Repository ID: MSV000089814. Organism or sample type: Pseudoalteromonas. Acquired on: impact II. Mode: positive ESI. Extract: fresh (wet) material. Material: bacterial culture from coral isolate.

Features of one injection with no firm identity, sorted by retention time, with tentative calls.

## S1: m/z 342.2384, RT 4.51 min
70.0656 <931> [C4H8N+] 72.0814 <655> [C4H10N+] 84.0815 <650> [C5H10N+] 86.0966 <10000> [C5H12N+] 87.1003 <439> 116.0708 <5723> [C5H10NO2+] 128.0713 <382> 129.1027 <454> [C6H13N2O+] 185.1651 <679> [C10H21N2O+] 199.1803 <3445> [C11H23N2O+]
200.1840 <465> 213.1595 <612> [C11H21N2O2+] 227.1752 <2856> [C12H23N2O2+] 229.1533 <322>
Annotation?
[M+H]+ of C17H31N3O4; a weak lead is Ile-Ile-Pro, CCC(C)C(N)C(=O)NC(C(=O)N1CCCC1C(=O)O)C(C)CC or something close to it. Likely class: Carboxylic acids and derivatives.
Chance of each structure for C17H31N3O4 [M+H]+: Ile-Ile-Pro, CCC(C)C(N)C(=O)NC(C(=O)N1CCCC1C(=O)O)C(C)CC: 25%; Ile-Leu-Pro, CCC(C)C(N)C(=O)NC(CC(C)C)C(=O)N1CCCC1C(=O)O: 8%; Leu-Ile-Pro, CCC(C)C(NC(=O)C(N)CC(C)C)C(=O)N1CCCC1C(=O)O: 5%; Leu-Leu-Pro, CC(C)CC(N)C(=O)NC(CC(C)C)C(=O)N1CCCC1C(=O)O: 5%; not listed: 57%

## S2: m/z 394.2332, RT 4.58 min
72.0809 <2937> [C4H10N+] 86.0967 <10000> [C5H12N+] 87.1001 <548> 120.0810 <752> [C8H10N+] 136.0756 <981> [C8H10NO+] 165.0546 <606> [C9H9O3+] 182.0806 <1201> [C9H12NO3+] 185.1649 <5269> [C10H21N2O+] 186.1675 <570> 213.1595 <6367> [C11H21N2O2+]
214.1632 <898> 251.1388 <452> [C13H19N2O3+] 281.1490 <754> [C14H21N2O4+] 394.2340 <451> [precursor]
What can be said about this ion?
[M+H]+ of C20H31N3O5; a weak lead is Leu-Val-Tyr, CC(C)CC(N)C(=O)NC(C(=O)NC(Cc1ccc(O)cc1)C(=O)O)C(C)C or something close to it. Likely class: Polypeptides.
Chance of each structure for C20H31N3O5 [M+H]+: Leu-Val-Tyr, CC(C)CC(N)C(=O)NC(C(=O)NC(Cc1ccc(O)cc1)C(=O)O)C(C)C: 41%; Ile-Val-Tyr, CCC(C)C(N)C(=O)NC(C(=O)NC(Cc1ccc(O)cc1)C(=O)O)C(C)C: 12%; not listed: 47%

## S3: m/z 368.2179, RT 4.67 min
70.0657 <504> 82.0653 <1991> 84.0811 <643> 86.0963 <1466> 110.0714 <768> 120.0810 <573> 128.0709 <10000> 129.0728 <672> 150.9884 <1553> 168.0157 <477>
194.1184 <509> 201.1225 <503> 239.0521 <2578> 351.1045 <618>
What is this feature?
Small ions: 128.0709 C6H10NO2+, 120.0810 C8H10N+, 110.0714 C5H8N3+, 86.0963 C5H12N+, 84.0811 C5H10N+, 82.0653 C5H8N+, 70.0657 C4H8N+. Ranked ion formulas (unconfirmed): C18H30N3O5+, score 0.18.

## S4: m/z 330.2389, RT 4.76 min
72.0809 <10000> [C4H10N+] 73.0844 <481> 84.0815 <498> [C5H10N+] 86.0967 <2036> [C5H12N+] 128.1072 <648> [C7H14NO+] 129.1025 <421> [C6H13N2O+] 132.1030 <600> 170.0604 <357> 171.1493 <6968> [C9H19N2O+] 172.1519 <679>
199.1437 <7217> [C10H19N2O2+] 200.1471 <738> 231.1704 <1343> [C11H23N2O3+ (C5H9NO lost)] 330.2386 <582> [precursor]
Best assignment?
C16H32N3O4+; most likely C16H31N3O4 as [M+H]+. No structure assigned.
Chance of each structure for C16H31N3O4 [M+H]+: Val-Val-Leu, CC(C)CC(NC(=O)C(NC(=O)C(N)C(C)C)C(C)C)C(=O)O: 29%; Val-Val-Ile, CCC(C)C(NC(=O)C(NC(=O)C(N)C(C)C)C(C)C)C(=O)O: 18%; not listed: 53%

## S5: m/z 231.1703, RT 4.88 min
69.0700 <446> [C5H9+] 70.0651 <363> 72.0808 <6294> [C4H10N+] 84.0817 <682> [C5H10N+] 86.0968 <10000> [C5H12N+] 110.0715 <391> 116.0725 <384> 120.0811 <435> [C8H10N+] 122.0836 <406> 129.1026 <558> [C6H13N2O+]
132.1017 <776> [C6H14NO2+ (C5H9NO lost)] 231.1713 <2057> [precursor]
What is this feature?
[M+H]+ of C11H22N2O3; a weak lead is H-Ile-Val-OH, CCC(C)C(N)C(=O)NC(C(=O)O)C(C)C or something close to it. Likely class: Carboxylic acids and derivatives.
Chance of each structure for C11H22N2O3 [M+H]+: H-Ile-Val-OH, CCC(C)C(N)C(=O)NC(C(=O)O)C(C)C: 50%; Leucylvaline, CC(C)CC(N)C(=O)NC(C(=O)O)C(C)C: 6%; not listed: 44%

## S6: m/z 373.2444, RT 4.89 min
84.0448 <2471> [C4H6NO+] 86.0966 <10000> [C5H12N+] 129.0660 <2178> [C5H9N2O2+] 132.1020 <4873> [C6H14NO2+] 140.1078 <1242> [C8H14NO+] 196.1437 <1858> [C10H18N3O+] 197.1286 <2235> [C10H17N2O2+] 214.1550 <1218> [C10H20N3O2+] 215.1399 <2178> [C10H19N2O3+] 242.1496 <2267> [C11H20N3O3+]
243.1352 <2278> 246.1333 <1659> [C11H20NO5+] 355.2350 <1936> [C17H31N4O4+ (H2O lost)] 373.2433 <1307> [precursor]
Annotation?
[M+H]+ of C17H32N4O5; a weak lead is Gln-Leu-Ile, CCC(C)C(NC(=O)C(CC(C)C)NC(=O)C(N)CCC(N)=O)C(=O)O or something close to it.

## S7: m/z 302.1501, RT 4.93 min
70.0653 <4067> [C4H8N+] 86.0968 <1849> [C5H12N+] 114.0555 <1288> [C5H8NO2+] 116.0706 <1254> [C5H10NO2+] 128.0706 <1647> [C6H10NO2+] 130.0653 <1448> [C9H8N+] 132.0806 <4014> [C9H10N+] 142.0651 <959> [C10H8N+] 144.0806 <956> [C10H10N+] 159.0915 <10000> [C10H11N2+]
160.0954 <964> 170.0603 <1490> [C11H8NO+] 285.1237 <3975> [C16H17N2O3+ (NH3 lost)] 302.1494 <3779> [precursor]
Annotation?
[M+H]+ of C16H19N3O3; probably trp-pro, NC(Cc1c[nH]c2ccccc12)C(=O)N1CCCC1C(=O)O or a near isomer. Likely class: Carboxylic acids and derivatives.
Chance of each structure for C16H19N3O3 [M+H]+: trp-pro, NC(Cc1c[nH]c2ccccc12)C(=O)N1CCCC1C(=O)O: 40%; not listed: 60%

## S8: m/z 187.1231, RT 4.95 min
86.0968 <308> 91.0543 <1663> [C7H7+ (C5H8N2 lost)] 117.0582 <354> 118.0650 <3816> [C8H8N+ (C4H7N lost)] 119.0685 <573> 145.0761 <2338> [C9H9N2+ (C3H6 lost)] 146.0795 <227> 157.0768 <224> [C10H9N2+ (C2H6 lost)] 171.0917 <5474> [C11H11N2+ (CH4 lost)] 172.0988 <2278> [C11H12N2+•]
173.1017 <303> 187.1230 <10000> [precursor]
Which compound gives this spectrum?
Tentatively 5-phenyl-2-propan-2-yl-1H-imidazole, CC(C)c1ncc(-c2ccccc2)[nH]1 (C12H14N2, [M+H]+). Likely class: Azoles.
Chance of each structure for C12H14N2 [M+H]+: 5-phenyl-2-propan-2-yl-1H-imidazole, CC(C)c1ncc(-c2ccccc2)[nH]1: 64%; 2-propan-2-yl-1H-cycloocta[d]imidazole, CC(C)c1nc2c([nH]1)C=CC=CC=C2: 7%; 2-propan-2-yl-7H-cyclohepta[d]pyrimidine, CC(C)c1ncc2c(n1)C=CCC=C2: 3%; not listed: 26%

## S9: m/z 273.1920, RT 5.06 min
84.0812 <1027> [C5H10N+] 86.0602 <2944> [C4H8NO+] 86.0964 <1852> [C5H12N+] 98.0600 <4495> [C5H8NO+] 111.0551 <653> [C5H7N2O+] 112.0755 <734> [C6H10NO+] 120.0811 <660> [C8H10N+] 125.0960 <1719> [C8H13O+] 128.0818 <4956> [C5H10N3O+] 154.1222 <6489> [C9H16NO+]
155.1263 <637> 175.0880 <811> 214.1438 <4143> [C11H20NO3+ (CH5N3 lost)] 273.1920 <10000> [precursor]
Best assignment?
C12H25N4O3+; most likely C12H24N4O3 as [M+H]+. No structure assigned. Likely class: Carboxylic acids and derivatives.
Chance of each structure for C12H24N4O3 [M+H]+: COC(=O)C(CC(C)C)NC(=O)CCCN=C(N)N (in silico): 15%; not listed: 85%

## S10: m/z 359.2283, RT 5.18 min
86.0967 <10000> [C5H12N+] 128.0714 <891> [C6H10NO2+] 132.1016 <929> [C6H14NO2+] 141.1027 <1462> [C7H13N2O+] 166.0869 <1017> [C9H12NO2+] 172.1124 <1138> [C12H14N+] 200.1400 <940> [C9H18N3O2+] 201.1235 <2786> [C9H17N2O3+] 212.0916 <835> [C10H14NO4+] 228.1344 <2722> [C10H18N3O3+]
229.1182 <2629> [C10H17N2O4+] 246.1446 <1421> [C10H20N3O4+] 247.1298 <817> [C10H19N2O5+] 359.2289 <1315> [precursor]
What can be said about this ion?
[M+H]+ of C16H30N4O5; a weak lead is Asn-Leu-Ile, CCC(C)C(NC(=O)C(CC(C)C)NC(=O)C(N)CC(N)=O)C(=O)O or something close to it. Likely class: Polypeptides.

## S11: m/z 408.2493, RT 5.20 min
84.0809 <1416> [C5H10N+] 86.0967 <10000> [C5H12N+] 87.0997 <508> 110.0724 <737> 120.0813 <1433> [C8H10N+] 128.0699 <534> [C6H10NO2+] 129.1019 <1052> [C6H13N2O+] 136.0758 <760> [C8H10NO+] 199.1810 <4275> [C11H23N2O+] 200.1841 <555>
227.1752 <5132> [C12H23N2O2+] 228.1786 <780> 243.1363 <761> 295.1671 <822>
Annotation?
[M+H]+ of C21H33N3O5; probably Leu-Leu-Tyr, CC(C)CC(N)C(=O)NC(CC(C)C)C(=O)NC(Cc1ccc(O)cc1)C(=O)O or a near isomer.
Chance of each structure for C21H33N3O5 [M+H]+: Leu-Leu-Tyr, CC(C)CC(N)C(=O)NC(CC(C)C)C(=O)NC(Cc1ccc(O)cc1)C(=O)O: 7%; Leu-Ile-Tyr, CCC(C)C(NC(=O)C(N)CC(C)C)C(=O)NC(Cc1ccc(O)cc1)C(=O)O: 5%; Ile-Leu-Tyr, CCC(C)C(N)C(=O)NC(CC(C)C)C(=O)NC(Cc1ccc(O)cc1)C(=O)O: 3%; not listed: 85%

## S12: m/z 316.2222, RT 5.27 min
70.0652 <867> [C4H8N+] 82.0654 <616> [C5H8N+] 84.0817 <1393> [C5H10N+] 86.0966 <10000> [C5H12N+] 110.0718 <861> [C5H8N3+] 120.0814 <941> [C8H10N+] 128.0703 <861> [C6H10NO2+] 129.1022 <976> [C6H13N2O+] 132.1017 <1130> [C6H14NO2+] 157.1331 <2600> [C8H17N2O+]
158.1178 <1986> [C8H16NO2+] 170.1532 <759> [C10H20NO+] 185.1280 <4021> [C9H17N2O2+] 203.1393 <1405> [C9H19N2O3+]
What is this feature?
[M+H]+ of C15H29N3O4; a weak lead is Ala-Leu-Ile, CCC(C)C(NC(=O)C(CC(C)C)NC(=O)C(C)N)C(=O)O or something close to it.

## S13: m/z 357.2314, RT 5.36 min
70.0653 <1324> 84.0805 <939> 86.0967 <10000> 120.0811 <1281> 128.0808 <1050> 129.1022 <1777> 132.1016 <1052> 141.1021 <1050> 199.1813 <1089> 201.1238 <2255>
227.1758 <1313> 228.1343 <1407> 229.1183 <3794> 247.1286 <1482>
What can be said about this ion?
Small ions: 141.1021 C7H13N2O+, 129.1022 C6H13N2O+, 120.0811 C8H10N+, 86.0967 C5H12N+, 84.0805 C5H10N+, 70.0653 C4H8N+. Commonly read as 86.0967 (leucine or isoleucine immonium), though other structures fit.

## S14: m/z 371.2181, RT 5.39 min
84.0451 <1390> [C4H6NO+] 86.0966 <10000> [C5H12N+] 128.0704 <1403> [C6H10NO2+] 129.1018 <730> [C6H13N2O+] 131.1177 <850> [C6H15N2O+] 132.1017 <2458> [C6H14NO2+] 197.1281 <1174> [C10H17N2O2+] 215.1395 <1137> [C10H19N2O3+] 225.1227 <851> [C11H17N2O3+] 240.1233 <1813> [C12H18NO4+]
242.1496 <6001> 243.1343 <2805> [C11H19N2O4+] 260.1597 <1163> 371.2208 <1450> [precursor]
Best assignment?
Best ion formula, uncertain: C18H31N2O6+. Another ion of the same compound would help confirm this.

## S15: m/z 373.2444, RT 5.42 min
83.0606 <569> [C4H7N2+] 84.0447 <1520> [C4H6NO+] 86.0967 <10000> [C5H12N+] 87.1002 <630> 131.1183 <1111> [C6H15N2O+] 132.1020 <1598> [C6H14NO2+] 140.1072 <909> [C8H14NO+] 197.1288 <1465> [C10H17N2O2+] 215.1391 <680> [C10H19N2O3+] 225.1237 <602> [C11H17N2O3+]
242.1500 <5254> [C11H20N3O3+] 243.1345 <2457> [C11H19N2O4+] 260.1608 <1098> [C11H22N3O4+] 373.2458 <1249> [precursor]
Best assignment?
[M+H]+ of C17H32N4O5; a weak lead is Gln-Leu-Ile, CCC(C)C(NC(=O)C(CC(C)C)NC(=O)C(N)CCC(N)=O)C(=O)O or something close to it.

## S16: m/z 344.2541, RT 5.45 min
69.0706 <237> 72.0810 <3474> [C4H10N+] 73.0839 <187> 84.0808 <157> 86.0966 <10000> [C5H12N+] 87.0999 <602> 132.1020 <378> 185.1647 <6997> [C10H21N2O+] 186.1678 <743> 213.1597 <6611> [C11H21N2O2+]
214.1626 <840> 215.1394 <237> 245.1859 <1035> [C12H25N2O3+ (C5H9NO lost)] 344.2544 <548> [precursor]
Annotation?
[M+H]+ of C17H33N3O4; a weak lead is Val-Leu-Ile, CCC(C)C(NC(=O)C(CC(C)C)NC(=O)C(N)C(C)C)C(=O)O or something close to it. Likely class: Polypeptides.
Chance of each structure for C17H33N3O4 [M+H]+: Val-Ile-Ile, CCC(C)C(NC(=O)C(NC(=O)C(N)C(C)C)C(C)CC)C(=O)O: 6%; Val-Ile-Leu, CCC(C)C(NC(=O)C(N)C(C)C)C(=O)NC(CC(C)C)C(=O)O: 4%; Val-Leu-Ile, CCC(C)C(NC(=O)C(CC(C)C)NC(=O)C(N)C(C)C)C(=O)O: 3%; not listed: 87%

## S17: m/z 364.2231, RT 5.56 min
72.0811 <9253> [C4H10N+] 86.0964 <1876> [C5H12N+] 120.0811 <2120> [C8H10N+] 128.0702 <715> [C6H10NO2+] 166.0857 <1177> [C9H12NO2+] 171.1493 <7681> [C9H19N2O+] 172.1127 <1326> [C12H14N+] 172.1527 <756> 199.1439 <10000> [C10H19N2O2+] 200.1462 <1165>
220.1332 <2244> [C13H18NO2+] 232.0967 <874> [C13H14NO3+] 265.1548 <1376> [C14H21N2O3+ (C5H9NO lost)] 364.2226 <941> [precursor]
What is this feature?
[M+H]+ of C19H29N3O4; probably Val-Val-Phe, CC(C)C(N)C(=O)NC(C(=O)NC(Cc1ccccc1)C(=O)O)C(C)C or a near isomer. Likely class: Polypeptides.
Chance of each structure for C19H29N3O4 [M+H]+: Val-Val-Phe, CC(C)C(N)C(=O)NC(C(=O)NC(Cc1ccccc1)C(=O)O)C(C)C: 73%; not listed: 27%

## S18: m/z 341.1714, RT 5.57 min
72.0808 <2396> [C4H10N+] 86.0966 <10000> [C5H12N+] 110.0703 <935> 116.0703 <1294> [C5H10NO2+] 120.0806 <1080> [C8H10N+] 152.0712 <1525> [C8H10NO2+] 176.1065 <1274> [C11H14NO+] 185.1647 <5615> [C10H21N2O+] 194.1182 <2861> [C11H16NO2+] 199.1809 <1389>
213.1595 <5576> [C11H21N2O2+] 227.1747 <1086> [C12H23N2O2+] 231.1689 <793> 341.1698 <6631> [precursor]
What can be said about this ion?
Best ion formula, uncertain: C16H25N2O6+. A better scan would help confirm this.

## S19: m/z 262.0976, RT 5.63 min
70.0654 <195> 72.0812 <216> 84.0445 <188> [C4H6NO+] 84.0811 <326> 86.0968 <515> 110.0711 <164> 120.0808 <394> 136.0614 <218> 217.0763 <3660> [C15H9N2+ (CH3NO lost)] 218.0809 <765>
219.0913 <1124> [C15H11N2+ (HNCO lost)] 220.0945 <285> 235.0870 <321> [C15H11N2O+ (HCN lost)] 262.0975 <10000> [precursor]
What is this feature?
Tentatively 10H-indolo[3,2-b]quinoline-11-carboxamide, NC(=O)c1c2ccccc2nc2c1[nH]c1ccccc12 (C16H11N3O, [M+H]+).
Chance of each structure for C16H11N3O [M+H]+: 10H-indolo[3,2-b]quinoline-11-carboxamide, NC(=O)c1c2ccccc2nc2c1[nH]c1ccccc12: 62%; not listed: 38%

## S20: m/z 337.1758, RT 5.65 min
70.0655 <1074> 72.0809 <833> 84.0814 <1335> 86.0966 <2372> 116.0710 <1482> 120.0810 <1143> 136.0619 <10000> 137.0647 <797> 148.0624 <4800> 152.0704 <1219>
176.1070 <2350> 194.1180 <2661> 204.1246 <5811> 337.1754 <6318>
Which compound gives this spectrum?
Small ions: 152.0704 C8H10NO2+, 136.0619 C5H6N5+, 120.0810 C8H10N+, 116.0710 C5H10NO2+, 86.0966 C5H12N+, 84.0814 C5H10N+, 72.0809 C4H10N+, 70.0655 C4H8N+. Commonly read as 136.0619 (protonated adenine), 86.0966 (leucine or isoleucine immonium), though other structures fit.

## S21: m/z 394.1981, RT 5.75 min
70.0655 <991> [C4H8N+] 86.0968 <10000> [C5H12N+] 110.0714 <2949> [C5H8N3+] 116.0714 <1061> [C5H10NO2+] 120.0810 <3369> [C8H10N+] 136.0752 <1287> [C8H10NO+] 156.0762 <2090> [C6H10N3O2+] 166.0864 <2393> [C9H12NO2+] 201.1217 <1783> 228.1350 <1204> [C10H18N3O3+]
229.1184 <4983> [C10H17N2O4+] 281.1128 <2499> [C13H17N2O5+] 392.2536 <1794> 394.1977 <1642> [precursor]
What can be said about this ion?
C19H28N3O6+; most likely C19H27N3O6 as [M+H]+. No structure assigned.
Chance of each structure for C19H27N3O6 [M+H]+: Ile-Asp-Phe, CCC(C)C(N)C(=O)NC(CC(=O)O)C(=O)NC(Cc1ccccc1)C(=O)O: 16%; not listed: 84%

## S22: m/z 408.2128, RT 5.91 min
84.0444 <1959> [C4H6NO+] 86.0965 <10000> [C5H12N+] 102.0550 <1543> [C4H8NO2+] 120.0807 <6011> [C8H10N+] 132.0813 <1498> [C9H10N+] 140.1068 <2832> [C8H14NO+] 166.0862 <4236> [C9H12NO2+] 215.1395 <3127> [C10H19N2O3+] 234.1124 <1305> [C13H16NO3+] 243.1337 <8130> [C11H19N2O4+]
273.1602 <1501> [C16H21N2O2+] 277.1196 <1851> 280.1186 <4036> [C14H18NO5+] 408.2146 <1786> [precursor]
Best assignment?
[M+H]+ of C20H29N3O6; a weak lead is Glu-Leu-Phe, CC(C)CC(NC(=O)C(N)CCC(=O)O)C(=O)NC(Cc1ccccc1)C(=O)O or something close to it.

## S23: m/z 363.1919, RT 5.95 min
86.0967 <5024> [C5H12N+] 107.0488 <1082> [C7H7O+] 120.0811 <822> [C8H10N+] 133.0644 <979> [C9H9O+] 145.0651 <966> [C10H9O+] 186.0918 <3701> [C12H12NO+] 188.1066 <746> [C12H14NO+] 204.1018 <917> [C12H14NO2+] 206.1178 <1256> [C12H16NO2+] 220.1335 <1378> [C13H18NO2+]
232.0971 <10000> [C13H14NO3+] 233.1004 <1180> 250.1079 <2588> [C13H16NO4+] 363.1915 <2668> [precursor]
Best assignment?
Best ion formula, uncertain: C19H27N2O5+.
Chance of each structure for C19H26N2O5 [M+H]+: CC(C)CC1NC(=O)C(C(C)O)NC(=O)C(Cc2ccccc2)OC1=O (in silico): 11%; not listed: 89%

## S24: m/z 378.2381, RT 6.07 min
72.0811 <2637> [C4H10N+] 82.0652 <2661> [C5H8N+] 84.0814 <762> [C5H10N+] 86.0968 <10000> [C5H12N+] 120.0811 <1793> [C8H10N+] 166.0861 <780> [C9H12NO2+] 172.1123 <3938> [C12H14N+] 185.1647 <6714> [C10H21N2O+] 195.1499 <1277> [C11H19N2O+] 213.1599 <7153> [C11H21N2O2+]
214.1644 <751> 218.1174 <2524> [C13H16NO2+] 220.1332 <726> [C13H18NO2+] 241.1552 <3960> [C12H21N2O3+]
Best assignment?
[M+H]+ of C20H31N3O4; a weak lead is Ile-Val-Phe, CCC(C)C(N)C(=O)NC(C(=O)NC(Cc1ccccc1)C(=O)O)C(C)C or something close to it. Likely class: Polypeptides.
Chance of each structure for C20H31N3O4 [M+H]+: Ile-Val-Phe, CCC(C)C(N)C(=O)NC(C(=O)NC(Cc1ccccc1)C(=O)O)C(C)C: 44%; Leu-Val-Phe, CC(C)CC(N)C(=O)NC(C(=O)NC(Cc1ccccc1)C(=O)O)C(C)C: 4%; Val-Ile-Phe, CCC(C)C(NC(=O)C(N)C(C)C)C(=O)NC(Cc1ccccc1)C(=O)O: 3%; not listed: 49%

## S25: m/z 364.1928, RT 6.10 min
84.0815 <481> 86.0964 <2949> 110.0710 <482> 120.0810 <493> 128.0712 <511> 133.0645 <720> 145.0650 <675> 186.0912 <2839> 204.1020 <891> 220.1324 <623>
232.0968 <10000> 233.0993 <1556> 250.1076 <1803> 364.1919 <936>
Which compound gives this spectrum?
Small ions: 128.0712 C6H10NO2+, 86.0964 C5H12N+. Commonly read as 86.0964 (leucine or isoleucine immonium), though other structures fit. Ranked ion formulas (unconfirmed): C20H30NO3S+, score 0.10.

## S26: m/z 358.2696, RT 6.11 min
69.0706 <197> 72.0812 <145> 86.0607 <168> 86.0966 <10000> [C5H12N+] 87.1000 <588> 128.0817 <439> [C5H10N3O+] 132.1024 <164> 154.1222 <297> 199.1804 <3696> [C11H23N2O+] 200.1836 <465>
227.1752 <3430> [C12H23N2O2+] 228.1786 <461> 245.1858 <745> [C12H25N2O3+] 358.2686 <525> [precursor]
What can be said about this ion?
C18H36N3O4+; most likely C18H35N3O4 as [M+H]+. No structure assigned.
Chance of each structure for C18H35N3O4 [M+H]+: Leu-leu-leu, CC(C)CC(N)C(=O)NC(CC(C)C)C(=O)NC(CC(C)C)C(=O)O: 15%; Ile-Ile-Ile, CCC(C)C(N)C(=O)NC(C(=O)NC(C(=O)O)C(C)CC)C(C)CC: 4%; not listed: 81%

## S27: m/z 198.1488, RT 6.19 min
86.0965 <6558> [C5H12N+] 87.1008 <503> 91.0547 <1519> [C7H7+] 117.0575 <550> 118.0653 <3445> [C8H8N+ (C3H12O2 lost)] 145.0771 <519> 157.0760 <944> 158.0837 <10000> 170.1531 <704> [C10H20NO+ (CO lost)] 196.1890 <807>
Annotation?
Best ion formula, uncertain: C11H20NO2+.

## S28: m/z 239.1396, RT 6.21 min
118.0649 <518> [C8H8N+] 152.0702 <432> [C8H10NO2+ (C4H9NO lost)] 165.1030 <581> [C9H13N2O+ (C3H6O2 lost)] 176.1070 <1918> [C11H14NO+ (CH5NO2 lost)] 178.1100 <900> 193.1333 <10000> [C11H17N2O+ (CH2O2 lost)] 194.1179 <621> [C11H16NO2+ (CH3NO lost)] 194.1364 <1058> 237.1026 <562> 237.1568 <2361>
239.1389 <1786> [precursor]
Identity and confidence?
Best ion formula, uncertain: C12H19N2O3+. A better scan would help confirm this.
Chance of each structure for C12H18N2O3 [M+H]+: NCCCNC(Cc1ccc(O)cc1)C(=O)O: 38%; not listed: 62%

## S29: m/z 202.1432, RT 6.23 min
86.0965 <4375> [C5H12N+] 91.0540 <1499> [C7H7+] 117.0574 <397> 118.0652 <3154> [C8H8N+ (C2H12O3 lost)] 119.0692 <535> 132.1021 <2733> [C6H14NO2+ (C4H6O lost)] 145.0762 <339> 156.1377 <755> [C9H18NO+ (CH2O2 lost)] 157.0766 <697> 158.0837 <10000>
159.0873 <1395> 171.0909 <385> 202.1426 <2007> [precursor]
Annotation?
C10H20NO3+; most likely C10H19NO3 as [M+H]+. No structure assigned. Likely class: Carboxylic acids and derivatives.
